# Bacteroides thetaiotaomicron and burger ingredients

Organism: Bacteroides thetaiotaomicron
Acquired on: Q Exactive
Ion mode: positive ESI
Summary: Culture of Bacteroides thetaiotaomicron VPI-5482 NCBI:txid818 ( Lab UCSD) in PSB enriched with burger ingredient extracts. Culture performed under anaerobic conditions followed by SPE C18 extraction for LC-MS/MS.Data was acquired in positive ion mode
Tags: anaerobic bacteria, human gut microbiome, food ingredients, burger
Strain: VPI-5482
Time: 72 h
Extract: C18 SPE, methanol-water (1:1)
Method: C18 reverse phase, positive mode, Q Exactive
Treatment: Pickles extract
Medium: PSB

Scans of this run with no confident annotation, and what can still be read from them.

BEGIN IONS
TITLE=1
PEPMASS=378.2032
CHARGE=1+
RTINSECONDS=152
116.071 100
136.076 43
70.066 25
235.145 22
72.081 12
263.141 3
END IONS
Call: Tentatively Tyr-Val-Pro, CC(C)C(NC(=O)C(N)Cc1ccc(O)cc1)C(=O)N1CCCC1C(=O)O or a related isomer (C19H27N3O5, [M+H]+). Class: Carboxylic acids and derivatives.
Ranked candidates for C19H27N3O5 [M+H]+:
- Val-Tyr-Pro, CC(C)C(N)C(=O)NC(Cc1ccc(O)cc1)C(=O)N1CCCC1C(=O)O (0.27)
- Tyr-Val-Pro, CC(C)C(NC(=O)C(N)Cc1ccc(O)cc1)C(=O)N1CCCC1C(=O)O (0.20)
- not listed (0.53)
Peak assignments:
- 70.066 C4H8N+
- 72.081 C4H10N+
- 116.071 C5H10NO2+
- 136.076 C8H10NO+
- 235.145 C13H19N2O2+ (C6H9NO3 lost)

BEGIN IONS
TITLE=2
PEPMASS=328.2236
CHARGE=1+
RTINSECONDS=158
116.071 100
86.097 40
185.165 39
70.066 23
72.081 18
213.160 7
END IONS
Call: Tentatively Leu-Val-Pro, CC(C)CC(N)C(=O)NC(C(=O)N1CCCC1C(=O)O)C(C)C or a related isomer (C16H29N3O4, [M+H]+). Class: Carboxylic acids and derivatives.
Ranked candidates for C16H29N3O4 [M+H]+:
- Ile-Val-Pro, CCC(C)C(N)C(=O)NC(C(=O)N1CCCC1C(=O)O)C(C)C (0.10)
- Val-Ile-Pro, CCC(C)C(NC(=O)C(N)C(C)C)C(=O)N1CCCC1C(=O)O (0.08)
- Leu-Val-Pro, CC(C)CC(N)C(=O)NC(C(=O)N1CCCC1C(=O)O)C(C)C (0.06)
- Val-Leu-Pro, CC(C)CC(NC(=O)C(N)C(C)C)C(=O)N1CCCC1C(=O)O (0.04)
- not listed (0.72)
Peak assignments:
- 70.066 C4H8N+
- 72.081 C4H10N+
- 86.097 C5H12N+
- 116.071 C5H10NO2+
- 185.165 C10H21N2O+ (C6H9NO3 lost)
- 213.160 C11H21N2O2+ (C5H9NO2 lost)

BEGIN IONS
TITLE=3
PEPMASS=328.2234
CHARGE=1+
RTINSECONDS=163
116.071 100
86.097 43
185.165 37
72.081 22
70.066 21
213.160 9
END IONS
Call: Tentatively Leu-Val-Pro, CC(C)CC(N)C(=O)NC(C(=O)N1CCCC1C(=O)O)C(C)C or a related isomer (C16H29N3O4, [M+H]+). Class: Carboxylic acids and derivatives.
Ranked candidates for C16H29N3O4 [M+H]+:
- Ile-Val-Pro, CCC(C)C(N)C(=O)NC(C(=O)N1CCCC1C(=O)O)C(C)C (0.10)
- Val-Ile-Pro, CCC(C)C(NC(=O)C(N)C(C)C)C(=O)N1CCCC1C(=O)O (0.08)
- Leu-Val-Pro, CC(C)CC(N)C(=O)NC(C(=O)N1CCCC1C(=O)O)C(C)C (0.06)
- Val-Leu-Pro, CC(C)CC(NC(=O)C(N)C(C)C)C(=O)N1CCCC1C(=O)O (0.04)
- not listed (0.72)
Peak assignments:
- 70.066 C4H8N+
- 72.081 C4H10N+
- 86.097 C5H12N+
- 116.071 C5H10NO2+
- 185.165 C10H21N2O+ (C6H9NO3 lost)
- 213.160 C11H21N2O2+ (C5H9NO2 lost)

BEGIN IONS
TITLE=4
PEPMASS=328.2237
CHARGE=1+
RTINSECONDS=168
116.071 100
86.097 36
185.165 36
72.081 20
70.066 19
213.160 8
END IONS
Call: Tentatively Leu-Val-Pro, CC(C)CC(N)C(=O)NC(C(=O)N1CCCC1C(=O)O)C(C)C or a related isomer (C16H29N3O4, [M+H]+).
Ranked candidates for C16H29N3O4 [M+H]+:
- Ile-Val-Pro, CCC(C)C(N)C(=O)NC(C(=O)N1CCCC1C(=O)O)C(C)C (0.10)
- Val-Ile-Pro, CCC(C)C(NC(=O)C(N)C(C)C)C(=O)N1CCCC1C(=O)O (0.08)
- Leu-Val-Pro, CC(C)CC(N)C(=O)NC(C(=O)N1CCCC1C(=O)O)C(C)C (0.06)
- Val-Leu-Pro, CC(C)CC(NC(=O)C(N)C(C)C)C(=O)N1CCCC1C(=O)O (0.04)
- not listed (0.72)
Peak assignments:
- 70.066 C4H8N+
- 72.081 C4H10N+
- 86.097 C5H12N+
- 116.071 C5H10NO2+
- 185.165 C10H21N2O+ (C6H9NO3 lost)
- 213.160 C11H21N2O2+ (C5H9NO2 lost)

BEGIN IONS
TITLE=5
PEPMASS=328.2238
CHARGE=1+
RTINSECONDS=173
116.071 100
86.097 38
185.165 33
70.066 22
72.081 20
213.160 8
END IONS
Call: Tentatively Leu-Val-Pro, CC(C)CC(N)C(=O)NC(C(=O)N1CCCC1C(=O)O)C(C)C or a related isomer (C16H29N3O4, [M+H]+). Class: Carboxylic acids and derivatives.
Ranked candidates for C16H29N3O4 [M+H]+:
- Ile-Val-Pro, CCC(C)C(N)C(=O)NC(C(=O)N1CCCC1C(=O)O)C(C)C (0.10)
- Val-Ile-Pro, CCC(C)C(NC(=O)C(N)C(C)C)C(=O)N1CCCC1C(=O)O (0.08)
- Leu-Val-Pro, CC(C)CC(N)C(=O)NC(C(=O)N1CCCC1C(=O)O)C(C)C (0.06)
- Val-Leu-Pro, CC(C)CC(NC(=O)C(N)C(C)C)C(=O)N1CCCC1C(=O)O (0.04)
- not listed (0.72)
Peak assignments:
- 70.066 C4H8N+
- 72.081 C4H10N+
- 86.097 C5H12N+
- 116.071 C5H10NO2+
- 185.165 C10H21N2O+ (C6H9NO3 lost)
- 213.160 C11H21N2O2+ (C5H9NO2 lost)

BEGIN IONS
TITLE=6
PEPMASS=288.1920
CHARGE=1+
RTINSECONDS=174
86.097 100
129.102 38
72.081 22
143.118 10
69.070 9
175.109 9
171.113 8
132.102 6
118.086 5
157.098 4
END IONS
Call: Tentatively Ile-Gly-Val, CCC(C)C(N)C(=O)NCC(=O)NC(C(=O)O)C(C)C or a related isomer (C13H25N3O4, [M+H]+).
Ranked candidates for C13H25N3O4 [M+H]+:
- Ile-Gly-Val, CCC(C)C(N)C(=O)NCC(=O)NC(C(=O)O)C(C)C (0.57)
- Leu-Gly-Val, CC(C)CC(N)C(=O)NCC(=O)NC(C(=O)O)C(C)C (0.06)
- not listed (0.37)
Peak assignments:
- 69.070 C5H9+
- 72.081 C4H10N+
- 86.097 C5H12N+
- 118.086 C5H12NO2+ (C8H14N2O2 lost)
- 129.102 C6H13N2O+ (C7H13NO3 lost)
- 132.102 C6H14NO2+ (C7H12N2O2 lost)
- 143.118 C7H15N2O+ (C6H11NO3 lost)
- 171.113 C8H15N2O2+ (C5H11NO2 lost)
- 175.109 C7H15N2O3+ (C6H11NO lost)

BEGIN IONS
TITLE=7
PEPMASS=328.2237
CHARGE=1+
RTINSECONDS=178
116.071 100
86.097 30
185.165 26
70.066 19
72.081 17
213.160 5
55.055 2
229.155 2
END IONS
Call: Tentatively Leu-Val-Pro, CC(C)CC(N)C(=O)NC(C(=O)N1CCCC1C(=O)O)C(C)C or a related isomer (C16H29N3O4, [M+H]+). Class: Carboxylic acids and derivatives.
Ranked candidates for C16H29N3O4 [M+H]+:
- Ile-Val-Pro, CCC(C)C(N)C(=O)NC(C(=O)N1CCCC1C(=O)O)C(C)C (0.10)
- Val-Ile-Pro, CCC(C)C(NC(=O)C(N)C(C)C)C(=O)N1CCCC1C(=O)O (0.08)
- Leu-Val-Pro, CC(C)CC(N)C(=O)NC(C(=O)N1CCCC1C(=O)O)C(C)C (0.06)
- Val-Leu-Pro, CC(C)CC(NC(=O)C(N)C(C)C)C(=O)N1CCCC1C(=O)O (0.04)
- not listed (0.72)
Peak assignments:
- 70.066 C4H8N+
- 72.081 C4H10N+
- 86.097 C5H12N+
- 116.071 C5H10NO2+
- 185.165 C10H21N2O+ (C6H9NO3 lost)
- 213.160 C11H21N2O2+ (C5H9NO2 lost)

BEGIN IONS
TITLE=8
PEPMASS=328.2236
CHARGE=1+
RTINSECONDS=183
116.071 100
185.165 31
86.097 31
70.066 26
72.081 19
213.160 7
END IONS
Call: Tentatively Leu-Val-Pro, CC(C)CC(N)C(=O)NC(C(=O)N1CCCC1C(=O)O)C(C)C or a related isomer (C16H29N3O4, [M+H]+). Class: Carboxylic acids and derivatives.
Ranked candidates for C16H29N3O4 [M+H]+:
- Ile-Val-Pro, CCC(C)C(N)C(=O)NC(C(=O)N1CCCC1C(=O)O)C(C)C (0.10)
- Val-Ile-Pro, CCC(C)C(NC(=O)C(N)C(C)C)C(=O)N1CCCC1C(=O)O (0.08)
- Leu-Val-Pro, CC(C)CC(N)C(=O)NC(C(=O)N1CCCC1C(=O)O)C(C)C (0.06)
- Val-Leu-Pro, CC(C)CC(NC(=O)C(N)C(C)C)C(=O)N1CCCC1C(=O)O (0.04)
- not listed (0.72)
Peak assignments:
- 70.066 C4H8N+
- 72.081 C4H10N+
- 86.097 C5H12N+
- 116.071 C5H10NO2+
- 185.165 C10H21N2O+ (C6H9NO3 lost)
- 213.160 C11H21N2O2+ (C5H9NO2 lost)

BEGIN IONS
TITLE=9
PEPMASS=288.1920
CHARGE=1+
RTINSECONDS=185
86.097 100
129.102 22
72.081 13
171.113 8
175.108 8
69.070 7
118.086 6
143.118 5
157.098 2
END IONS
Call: Tentatively Ile-Gly-Val, CCC(C)C(N)C(=O)NCC(=O)NC(C(=O)O)C(C)C or a related isomer (C13H25N3O4, [M+H]+). Class: Polypeptides.
Ranked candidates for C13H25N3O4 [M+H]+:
- Ile-Gly-Val, CCC(C)C(N)C(=O)NCC(=O)NC(C(=O)O)C(C)C (0.57)
- Leu-Gly-Val, CC(C)CC(N)C(=O)NCC(=O)NC(C(=O)O)C(C)C (0.06)
- not listed (0.37)
Peak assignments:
- 69.070 C5H9+
- 72.081 C4H10N+
- 86.097 C5H12N+
- 118.086 C5H12NO2+ (C8H14N2O2 lost)
- 129.102 C6H13N2O+ (C7H13NO3 lost)
- 143.118 C7H15N2O+ (C6H11NO3 lost)
- 171.113 C8H15N2O2+ (C5H11NO2 lost)
- 175.108 C7H15N2O3+ (C6H11NO lost)

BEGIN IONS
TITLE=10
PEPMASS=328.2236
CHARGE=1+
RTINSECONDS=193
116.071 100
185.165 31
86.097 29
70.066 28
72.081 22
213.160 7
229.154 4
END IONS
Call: Tentatively Leu-Val-Pro, CC(C)CC(N)C(=O)NC(C(=O)N1CCCC1C(=O)O)C(C)C or a related isomer (C16H29N3O4, [M+H]+). Class: Carboxylic acids and derivatives.
Ranked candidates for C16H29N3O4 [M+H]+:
- Ile-Val-Pro, CCC(C)C(N)C(=O)NC(C(=O)N1CCCC1C(=O)O)C(C)C (0.10)
- Val-Ile-Pro, CCC(C)C(NC(=O)C(N)C(C)C)C(=O)N1CCCC1C(=O)O (0.08)
- Leu-Val-Pro, CC(C)CC(N)C(=O)NC(C(=O)N1CCCC1C(=O)O)C(C)C (0.06)
- Val-Leu-Pro, CC(C)CC(NC(=O)C(N)C(C)C)C(=O)N1CCCC1C(=O)O (0.04)
- not listed (0.72)
Peak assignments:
- 70.066 C4H8N+
- 72.081 C4H10N+
- 86.097 C5H12N+
- 116.071 C5H10NO2+
- 185.165 C10H21N2O+ (C6H9NO3 lost)
- 213.160 C11H21N2O2+ (C5H9NO2 lost)
- 229.154 C11H21N2O3+ (C5H9NO lost)

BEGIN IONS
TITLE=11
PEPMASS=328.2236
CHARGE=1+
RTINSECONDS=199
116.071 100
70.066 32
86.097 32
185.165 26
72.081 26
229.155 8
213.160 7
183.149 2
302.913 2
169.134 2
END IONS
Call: Tentatively Leu-Val-Pro, CC(C)CC(N)C(=O)NC(C(=O)N1CCCC1C(=O)O)C(C)C or a related isomer (C16H29N3O4, [M+H]+). Class: Carboxylic acids and derivatives.
Ranked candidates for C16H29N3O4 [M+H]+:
- Ile-Val-Pro, CCC(C)C(N)C(=O)NC(C(=O)N1CCCC1C(=O)O)C(C)C (0.10)
- Val-Ile-Pro, CCC(C)C(NC(=O)C(N)C(C)C)C(=O)N1CCCC1C(=O)O (0.08)
- Leu-Val-Pro, CC(C)CC(N)C(=O)NC(C(=O)N1CCCC1C(=O)O)C(C)C (0.06)
- Val-Leu-Pro, CC(C)CC(NC(=O)C(N)C(C)C)C(=O)N1CCCC1C(=O)O (0.04)
- not listed (0.72)
Peak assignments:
- 70.066 C4H8N+
- 72.081 C4H10N+
- 86.097 C5H12N+
- 116.071 C5H10NO2+
- 185.165 C10H21N2O+ (C6H9NO3 lost)
- 213.160 C11H21N2O2+ (C5H9NO2 lost)
- 229.155 C11H21N2O3+ (C5H9NO lost)

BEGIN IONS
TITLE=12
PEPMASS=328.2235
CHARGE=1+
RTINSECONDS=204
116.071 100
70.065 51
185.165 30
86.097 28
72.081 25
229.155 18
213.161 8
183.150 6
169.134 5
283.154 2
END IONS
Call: Tentatively Leu-Val-Pro, CC(C)CC(N)C(=O)NC(C(=O)N1CCCC1C(=O)O)C(C)C or a related isomer (C16H29N3O4, [M+H]+).
Ranked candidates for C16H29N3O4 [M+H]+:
- Ile-Val-Pro, CCC(C)C(N)C(=O)NC(C(=O)N1CCCC1C(=O)O)C(C)C (0.10)
- Val-Ile-Pro, CCC(C)C(NC(=O)C(N)C(C)C)C(=O)N1CCCC1C(=O)O (0.08)
- Leu-Val-Pro, CC(C)CC(N)C(=O)NC(C(=O)N1CCCC1C(=O)O)C(C)C (0.06)
- Val-Leu-Pro, CC(C)CC(NC(=O)C(N)C(C)C)C(=O)N1CCCC1C(=O)O (0.04)
- not listed (0.72)
Peak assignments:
- 70.065 C4H8N+
- 72.081 C4H10N+
- 86.097 C5H12N+
- 116.071 C5H10NO2+
- 169.134 C9H17N2O+ (C7H13NO3 lost)
- 183.150 C10H19N2O+ (C6H11NO3 lost)
- 185.165 C10H21N2O+ (C6H9NO3 lost)
- 229.155 C11H21N2O3+ (C5H9NO lost)

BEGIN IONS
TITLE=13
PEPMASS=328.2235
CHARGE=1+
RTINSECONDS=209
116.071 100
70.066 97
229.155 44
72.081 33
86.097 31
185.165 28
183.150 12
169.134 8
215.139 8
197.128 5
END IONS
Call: Tentatively Leu-Val-Pro, CC(C)CC(N)C(=O)NC(C(=O)N1CCCC1C(=O)O)C(C)C or a related isomer (C16H29N3O4, [M+H]+). Class: Carboxylic acids and derivatives.
Ranked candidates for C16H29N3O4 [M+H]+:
- Ile-Val-Pro, CCC(C)C(N)C(=O)NC(C(=O)N1CCCC1C(=O)O)C(C)C (0.14)
- Leu-Val-Pro, CC(C)CC(N)C(=O)NC(C(=O)N1CCCC1C(=O)O)C(C)C (0.06)
- Val-Ile-Pro, CCC(C)C(NC(=O)C(N)C(C)C)C(=O)N1CCCC1C(=O)O (0.06)
- not listed (0.74)
Peak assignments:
- 70.066 C4H8N+
- 72.081 C4H10N+
- 86.097 C5H12N+
- 116.071 C5H10NO2+
- 169.134 C9H17N2O+ (C7H13NO3 lost)
- 183.150 C10H19N2O+ (C6H11NO3 lost)
- 185.165 C10H21N2O+ (C6H9NO3 lost)
- 197.128 C10H17N2O2+ (C6H13NO2 lost)
- 215.139 C10H19N2O3+ (C6H11NO lost)
- 229.155 C11H21N2O3+ (C5H9NO lost)

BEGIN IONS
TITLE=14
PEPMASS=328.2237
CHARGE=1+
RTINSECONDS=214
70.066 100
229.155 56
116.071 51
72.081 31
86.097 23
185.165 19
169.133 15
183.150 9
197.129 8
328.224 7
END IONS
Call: Tentatively Diprotin B, CC(C)CC(NC(=O)C1CCCN1C(=O)C(N)C(C)C)C(=O)O or a related isomer (C16H29N3O4, [M+H]+). Class: Carboxylic acids and derivatives.
Ranked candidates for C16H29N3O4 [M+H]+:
- Diprotin B, CC(C)CC(NC(=O)C1CCCN1C(=O)C(N)C(C)C)C(=O)O (0.30)
- CCC(C)C(NC(=O)C1CCCN1C(=O)C(N)C(C)C)C(=O)O (0.11)
- not listed (0.59)
Peak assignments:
- 70.066 C4H8N+
- 72.081 C4H10N+
- 86.097 C5H12N+
- 116.071 C5H10NO2+
- 169.133 C9H17N2O+ (C7H13NO3 lost)
- 183.150 C10H19N2O+ (C6H11NO3 lost)
- 185.165 C10H21N2O+ (C6H9NO3 lost)
- 197.129 C10H17N2O2+ (C6H13NO2 lost)
- 229.155 C11H21N2O3+ (C5H9NO lost)
- 328.224 C16H30N3O4+ precursor

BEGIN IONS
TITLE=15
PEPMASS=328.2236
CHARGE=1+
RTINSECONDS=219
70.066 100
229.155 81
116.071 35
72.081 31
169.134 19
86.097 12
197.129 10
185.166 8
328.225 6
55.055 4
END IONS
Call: Tentatively Diprotin B, CC(C)CC(NC(=O)C1CCCN1C(=O)C(N)C(C)C)C(=O)O or a related isomer (C16H29N3O4, [M+H]+). Class: Carboxylic acids and derivatives.
Ranked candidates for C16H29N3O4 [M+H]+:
- Diprotin B, CC(C)CC(NC(=O)C1CCCN1C(=O)C(N)C(C)C)C(=O)O (0.30)
- CCC(C)C(NC(=O)C1CCCN1C(=O)C(N)C(C)C)C(=O)O (0.11)
- not listed (0.59)
Peak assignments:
- 70.066 C4H8N+
- 72.081 C4H10N+
- 86.097 C5H12N+
- 116.071 C5H10NO2+
- 169.134 C9H17N2O+ (C7H13NO3 lost)
- 185.166 C10H21N2O+ (C6H9NO3 lost)
- 197.129 C10H17N2O2+ (C6H13NO2 lost)
- 229.155 C11H21N2O3+ (C5H9NO lost)
- 328.225 C16H30N3O4+ precursor

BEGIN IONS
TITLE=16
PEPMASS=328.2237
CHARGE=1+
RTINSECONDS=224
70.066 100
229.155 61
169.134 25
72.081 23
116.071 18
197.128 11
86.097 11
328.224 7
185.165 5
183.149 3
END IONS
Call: Tentatively Diprotin B, CC(C)CC(NC(=O)C1CCCN1C(=O)C(N)C(C)C)C(=O)O or a related isomer (C16H29N3O4, [M+H]+). Class: Carboxylic acids and derivatives.
Ranked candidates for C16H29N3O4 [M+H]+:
- Diprotin B, CC(C)CC(NC(=O)C1CCCN1C(=O)C(N)C(C)C)C(=O)O (0.30)
- CCC(C)C(NC(=O)C1CCCN1C(=O)C(N)C(C)C)C(=O)O (0.11)
- not listed (0.59)
Peak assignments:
- 70.066 C4H8N+
- 72.081 C4H10N+
- 86.097 C5H12N+
- 116.071 C5H10NO2+
- 169.134 C9H17N2O+ (C7H13NO3 lost)
- 185.165 C10H21N2O+ (C6H9NO3 lost)
- 197.128 C10H17N2O2+ (C6H13NO2 lost)
- 229.155 C11H21N2O3+ (C5H9NO lost)
- 328.224 C16H30N3O4+ precursor

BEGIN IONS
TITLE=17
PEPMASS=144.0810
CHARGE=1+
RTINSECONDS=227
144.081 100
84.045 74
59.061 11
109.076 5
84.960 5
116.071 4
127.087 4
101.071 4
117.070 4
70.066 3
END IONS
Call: Best ion formula, uncertain: C10H10N+. May be an in-source fragment.

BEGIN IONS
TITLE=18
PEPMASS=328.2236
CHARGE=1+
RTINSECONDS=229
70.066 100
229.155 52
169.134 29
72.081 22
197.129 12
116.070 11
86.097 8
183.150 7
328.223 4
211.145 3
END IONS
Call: Tentatively Diprotin B, CC(C)CC(NC(=O)C1CCCN1C(=O)C(N)C(C)C)C(=O)O or a related isomer (C16H29N3O4, [M+H]+).
Ranked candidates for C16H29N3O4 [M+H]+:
- Diprotin B, CC(C)CC(NC(=O)C1CCCN1C(=O)C(N)C(C)C)C(=O)O (0.30)
- CCC(C)C(NC(=O)C1CCCN1C(=O)C(N)C(C)C)C(=O)O (0.11)
- not listed (0.59)
Peak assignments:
- 70.066 C4H8N+
- 72.081 C4H10N+
- 86.097 C5H12N+
- 116.070 C5H10NO2+
- 169.134 C9H17N2O+ (C7H13NO3 lost)
- 183.150 C10H19N2O+ (C6H11NO3 lost)
- 197.129 C10H17N2O2+ (C6H13NO2 lost)
- 229.155 C11H21N2O3+ (C5H9NO lost)
- 328.223 C16H30N3O4+ precursor

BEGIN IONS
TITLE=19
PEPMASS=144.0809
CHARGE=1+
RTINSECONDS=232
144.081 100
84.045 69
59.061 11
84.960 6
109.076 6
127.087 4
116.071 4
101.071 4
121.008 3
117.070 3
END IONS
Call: Best ion formula, uncertain: C10H10N+. May be an in-source fragment.

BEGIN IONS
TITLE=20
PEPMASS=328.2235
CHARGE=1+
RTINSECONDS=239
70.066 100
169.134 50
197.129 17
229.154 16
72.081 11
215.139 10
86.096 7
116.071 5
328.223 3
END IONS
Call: Tentatively Diprotin B, CC(C)CC(NC(=O)C1CCCN1C(=O)C(N)C(C)C)C(=O)O or a related isomer (C16H29N3O4, [M+H]+). Class: Carboxylic acids and derivatives.
Ranked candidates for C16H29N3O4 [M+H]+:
- Diprotin B, CC(C)CC(NC(=O)C1CCCN1C(=O)C(N)C(C)C)C(=O)O (0.30)
- CCC(C)C(NC(=O)C1CCCN1C(=O)C(N)C(C)C)C(=O)O (0.11)
- not listed (0.59)
Peak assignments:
- 70.066 C4H8N+
- 72.081 C4H10N+
- 86.096 C5H12N+
- 116.071 C5H10NO2+
- 169.134 C9H17N2O+ (C7H13NO3 lost)
- 197.129 C10H17N2O2+ (C6H13NO2 lost)
- 215.139 C10H19N2O3+ (C6H11NO lost)
- 229.154 C11H21N2O3+ (C5H9NO lost)
- 328.223 C16H30N3O4+ precursor

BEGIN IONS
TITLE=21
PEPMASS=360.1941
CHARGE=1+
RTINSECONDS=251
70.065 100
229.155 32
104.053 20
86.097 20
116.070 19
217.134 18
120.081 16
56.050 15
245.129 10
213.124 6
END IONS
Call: Ion C16H30N3O4S+, likely [M+H]+ of C16H29N3O4S; structure open.
Ranked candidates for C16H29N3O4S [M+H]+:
- Met-Pro-Leu, CSCCC(N)C(=O)N1CCCC1C(=O)NC(CC(C)C)C(=O)O (0.20)
- Met-Pro-Ile, CCC(C)C(NC(=O)C1CCCN1C(=O)C(N)CCSC)C(=O)O (0.17)
- not listed (0.63)
Peak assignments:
- 56.050 C3H6N+
- 70.065 C4H8N+
- 86.097 C5H12N+
- 104.053 C4H10NS+
- 116.070 C5H10NO2+
- 120.081 C8H10N+
- 213.124 C10H17N2O3+ (C6H13NOS lost)
- 217.134 C13H17N2O+ (C3H13NO3S lost)
- 229.155 C11H21N2O3+ (C5H9NOS lost)
- 245.129 C14H17N2O2+ (C2H13NO2S lost)

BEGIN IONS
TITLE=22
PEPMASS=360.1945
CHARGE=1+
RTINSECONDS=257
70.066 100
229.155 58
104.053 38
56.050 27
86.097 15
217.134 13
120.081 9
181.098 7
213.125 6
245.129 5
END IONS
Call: Ion C16H30N3O4S+, likely [M+H]+ of C16H29N3O4S; structure open.
Ranked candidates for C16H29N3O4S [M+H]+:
- Met-Pro-Leu, CSCCC(N)C(=O)N1CCCC1C(=O)NC(CC(C)C)C(=O)O (0.20)
- Met-Pro-Ile, CCC(C)C(NC(=O)C1CCCN1C(=O)C(N)CCSC)C(=O)O (0.17)
- not listed (0.63)
Peak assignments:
- 56.050 C3H6N+
- 70.066 C4H8N+
- 86.097 C5H12N+
- 104.053 C4H10NS+
- 120.081 C8H10N+
- 217.134 C13H17N2O+ (C3H13NO3S lost)
- 229.155 C11H21N2O3+ (C5H9NOS lost)
- 245.129 C14H17N2O2+ (C2H13NO2S lost)

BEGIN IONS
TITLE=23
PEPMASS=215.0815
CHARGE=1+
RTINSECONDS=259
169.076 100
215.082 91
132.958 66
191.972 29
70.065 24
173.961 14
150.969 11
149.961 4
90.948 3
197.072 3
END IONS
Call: Ion C12H11N2O2+, likely [M+H]+ of C12H10N2O2; structure open.

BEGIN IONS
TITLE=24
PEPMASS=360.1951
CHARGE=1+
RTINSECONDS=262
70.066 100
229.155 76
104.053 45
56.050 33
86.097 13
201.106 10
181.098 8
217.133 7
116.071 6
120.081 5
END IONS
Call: Ion C16H30N3O4S+, likely [M+H]+ of C16H29N3O4S; structure open. Class: Carboxylic acids and derivatives.
Ranked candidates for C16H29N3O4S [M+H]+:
- Met-Pro-Leu, CSCCC(N)C(=O)N1CCCC1C(=O)NC(CC(C)C)C(=O)O (0.20)
- Met-Pro-Ile, CCC(C)C(NC(=O)C1CCCN1C(=O)C(N)CCSC)C(=O)O (0.17)
- not listed (0.63)
Peak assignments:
- 56.050 C3H6N+
- 70.066 C4H8N+
- 86.097 C5H12N+
- 104.053 C4H10NS+
- 116.071 C5H10NO2+
- 120.081 C8H10N+
- 181.098 C9H13N2O2+ (C7H17NO2S lost)
- 201.106 C9H17N2OS+ (C7H13NO3 lost)
- 217.133 C13H17N2O+ (C3H13NO3S lost)
- 229.155 C11H21N2O3+ (C5H9NOS lost)

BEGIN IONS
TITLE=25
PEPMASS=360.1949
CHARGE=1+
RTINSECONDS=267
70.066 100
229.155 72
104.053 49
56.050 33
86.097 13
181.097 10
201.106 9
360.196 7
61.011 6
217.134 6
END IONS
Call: Ion C16H30N3O4S+, likely [M+H]+ of C16H29N3O4S; structure open.
Ranked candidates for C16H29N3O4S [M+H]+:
- Met-Pro-Leu, CSCCC(N)C(=O)N1CCCC1C(=O)NC(CC(C)C)C(=O)O (0.20)
- Met-Pro-Ile, CCC(C)C(NC(=O)C1CCCN1C(=O)C(N)CCSC)C(=O)O (0.17)
- not listed (0.63)
Peak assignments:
- 56.050 C3H6N+
- 61.011 C2H5S+
- 70.066 C4H8N+
- 86.097 C5H12N+
- 104.053 C4H10NS+
- 181.097 C9H13N2O2+ (C7H17NO2S lost)
- 201.106 C9H17N2OS+ (C7H13NO3 lost)
- 217.134 C13H17N2O+ (C3H13NO3S lost)
- 229.155 C11H21N2O3+ (C5H9NOS lost)
- 360.196 C16H30N3O4S+ precursor

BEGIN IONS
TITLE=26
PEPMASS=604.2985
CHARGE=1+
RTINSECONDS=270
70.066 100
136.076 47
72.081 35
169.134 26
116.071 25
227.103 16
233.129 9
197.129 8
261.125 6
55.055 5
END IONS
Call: Tentatively beta-casochemotide-1, CC(C)C(NC(=O)C1CCCN1C(=O)C(N)Cc1ccc(O)cc1)C(=O)NC(CCC(=O)O)C(=O)N1CCCC1C(=O)O or a related isomer (C29H41N5O9, [M+H]+).
Ranked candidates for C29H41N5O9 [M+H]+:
- beta-casochemotide-1, CC(C)C(NC(=O)C1CCCN1C(=O)C(N)Cc1ccc(O)cc1)C(=O)NC(CCC(=O)O)C(=O)N1CCCC1C(=O)O (0.48)
- not listed (0.52)
Peak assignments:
- 55.055 C4H7+
- 70.066 C4H8N+
- 72.081 C4H10N+
- 116.071 C5H10NO2+
- 136.076 C8H10NO+
- 169.134 C9H17N2O+
- 197.129 C10H17N2O2+
- 227.103 C10H15N2O4+
- 233.129 C13H17N2O2+

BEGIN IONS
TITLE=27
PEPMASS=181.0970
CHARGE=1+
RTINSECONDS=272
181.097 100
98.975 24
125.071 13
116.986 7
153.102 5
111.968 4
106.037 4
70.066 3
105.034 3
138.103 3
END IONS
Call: The ion is C9H13N2O2+. A better scan would help confirm this.

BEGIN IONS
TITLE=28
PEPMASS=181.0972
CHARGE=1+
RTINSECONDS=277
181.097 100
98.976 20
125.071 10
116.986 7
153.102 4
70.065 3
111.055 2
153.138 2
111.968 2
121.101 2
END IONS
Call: The ion is C9H13N2O2+. A better scan would help confirm this.

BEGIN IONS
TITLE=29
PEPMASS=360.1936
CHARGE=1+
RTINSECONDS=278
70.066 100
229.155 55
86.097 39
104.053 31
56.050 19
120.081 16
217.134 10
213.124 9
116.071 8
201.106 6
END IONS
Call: Best ion formula, uncertain: C19H26N3O4+. A better scan would help confirm this.
Ranked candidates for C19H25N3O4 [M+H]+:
- Pro-Phe-Pro, O=C(NC(Cc1ccccc1)C(=O)N1CCCC1C(=O)O)C1CCCN1 (0.46)
- Phe-Pro-Pro, NC(Cc1ccccc1)C(=O)N1CCCC1C(=O)N1CCCC1C(=O)O (0.03)
- not listed (0.51)
Peak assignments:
- 56.050 C3H6N+
- 70.066 C4H8N+
- 86.097 C5H12N+
- 116.071 C5H10NO2+
- 120.081 C8H10N+
- 213.124 C10H17N2O3+ (C9H9NO lost)
- 217.134 C13H17N2O+ (C6H9NO3 lost)
- 229.155 C11H21N2O3+ (C8H5NO lost)

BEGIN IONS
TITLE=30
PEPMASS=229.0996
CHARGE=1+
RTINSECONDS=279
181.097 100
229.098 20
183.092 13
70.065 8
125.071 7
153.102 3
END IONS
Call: Ion C13H13N2O2+, likely [M+H]+ of C13H12N2O2; structure open.

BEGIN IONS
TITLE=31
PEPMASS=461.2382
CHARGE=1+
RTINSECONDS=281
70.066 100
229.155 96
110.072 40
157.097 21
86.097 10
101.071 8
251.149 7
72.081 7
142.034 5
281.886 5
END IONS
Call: Best ion formula, uncertain: C21H34N4NaO6+. This ion alone may not settle the call.
Peak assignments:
- 70.066 C4H8N+
- 72.081 C4H10N+
- 86.097 C5H12N+
- 101.071 C4H9N2O+
- 110.072 C5H8N3+
- 142.034 C2H8NO6+
- 157.097 C7H13N2O2+
- 229.155 C11H21N2O3+
- 251.149 C11H23O6+

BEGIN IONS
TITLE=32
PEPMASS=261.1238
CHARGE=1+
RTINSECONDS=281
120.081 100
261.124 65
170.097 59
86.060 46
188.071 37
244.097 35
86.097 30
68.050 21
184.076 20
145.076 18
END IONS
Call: Tentatively cyclo(-L-Phe-D-6-Hyp), O=C1C(Cc2ccccc2)N=C(O)C2(O)CCCN12 (C14H16N2O3, [M+H]+). Class: Carboxylic acids and derivatives.
Ranked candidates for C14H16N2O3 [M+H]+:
- cyclo(-L-Phe-D-6-Hyp), O=C1C(Cc2ccccc2)N=C(O)C2(O)CCCN12 (0.52)
- cyclo(Phe-4-Hyp), O=C1C(Cc2ccccc2)N=C(O)C2CC(O)CN12 (0.16)
- 3S-hydroxylcyclo(S-Pro-S-Phe), O=C1NC(Cc2ccccc2)C(=O)N2C(O)CCC12 (0.04)
- not listed (0.28)
Peak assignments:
- 68.050 C4H6N+ (C10H11NO3 lost)
- 86.060 C4H8NO+ (C10H9NO2 lost)
- 86.097 C5H12N+ (C9H5NO3 lost)
- 120.081 C8H10N+ (C6H7NO3 lost)
- 145.076 C9H9N2+ (C5H8O3 lost)
- 170.097 C12H12N+ (C2H5NO3 lost)
- 184.076 C12H10NO+ (C2H7NO2 lost)
- 188.071 C11H10NO2+ (C3H7NO lost)
- 244.097 C14H14NO3+ (NH3 lost)
- 261.124 C14H17N2O3+ precursor

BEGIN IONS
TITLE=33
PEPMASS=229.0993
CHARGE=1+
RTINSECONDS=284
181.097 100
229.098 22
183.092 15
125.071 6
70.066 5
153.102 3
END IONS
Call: Ion C13H13N2O2+, likely [M+H]+ of C13H12N2O2; structure open.

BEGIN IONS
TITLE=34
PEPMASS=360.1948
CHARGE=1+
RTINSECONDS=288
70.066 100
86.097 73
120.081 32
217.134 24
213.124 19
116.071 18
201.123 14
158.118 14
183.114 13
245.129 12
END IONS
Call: Ion C16H30N3O4S+, likely [M+H]+ of C16H29N3O4S; structure open. A better scan would help confirm this.
Ranked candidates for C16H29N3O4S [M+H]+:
- Met-Pro-Leu, CSCCC(N)C(=O)N1CCCC1C(=O)NC(CC(C)C)C(=O)O (0.16)
- Met-Pro-Ile, CCC(C)C(NC(=O)C1CCCN1C(=O)C(N)CCSC)C(=O)O (0.13)
- not listed (0.71)
Peak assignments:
- 70.066 C4H8N+
- 86.097 C5H12N+
- 116.071 C5H10NO2+
- 120.081 C8H10N+
- 158.118 C8H16NO2+
- 183.114 C9H15N2O2+ (C7H15NO2S lost)
- 201.123 C9H17N2O3+ (C7H13NOS lost)
- 213.124 C10H17N2O3+ (C6H13NOS lost)
- 217.134 C13H17N2O+ (C3H13NO3S lost)
- 245.129 C14H17N2O2+ (C2H13NO2S lost)
